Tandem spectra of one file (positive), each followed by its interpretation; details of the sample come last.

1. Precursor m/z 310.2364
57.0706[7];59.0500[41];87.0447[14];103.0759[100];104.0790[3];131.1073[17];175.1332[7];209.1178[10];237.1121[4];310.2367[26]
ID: Formula candidates: C18H32NO3+ 0.69. The first would be C18H31NO3 as [M+H]+. Assuming C18H32NO3+: assigned ions: 209.1178 C12H17O3+, 175.1332 C9H19O3+, 131.1073 C7H15O2+, 103.0759 C5H11O2+, 87.0447 C4H7O2+, 59.0500 C3H7O+, 57.0706 C4H9+. tR 1135 s.

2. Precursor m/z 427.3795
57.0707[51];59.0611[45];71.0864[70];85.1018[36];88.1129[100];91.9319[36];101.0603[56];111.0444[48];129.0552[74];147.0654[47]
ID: Small ions: 88.1129 C5H14N+, 85.1018 C6H13+, 71.0864 C5H11+, 59.0611 C2H7N2+, 57.0707 C4H9+. tR 1138 s.

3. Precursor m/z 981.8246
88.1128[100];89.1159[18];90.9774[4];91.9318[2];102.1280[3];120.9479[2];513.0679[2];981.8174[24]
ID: Best ion formula, uncertain: C61H114KO6+. Another ion of the same compound would help confirm this. Much of the strong signal is not assigned to this ion. tR 1060 s.

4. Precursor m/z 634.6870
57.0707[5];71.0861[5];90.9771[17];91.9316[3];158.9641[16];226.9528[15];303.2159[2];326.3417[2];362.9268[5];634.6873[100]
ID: Small ions: 71.0861 C5H11+, 57.0707 C4H9+. tR 1020 s.

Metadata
Source: Homo sapiens
Mass spectrometer: Q-Exactive
Preparation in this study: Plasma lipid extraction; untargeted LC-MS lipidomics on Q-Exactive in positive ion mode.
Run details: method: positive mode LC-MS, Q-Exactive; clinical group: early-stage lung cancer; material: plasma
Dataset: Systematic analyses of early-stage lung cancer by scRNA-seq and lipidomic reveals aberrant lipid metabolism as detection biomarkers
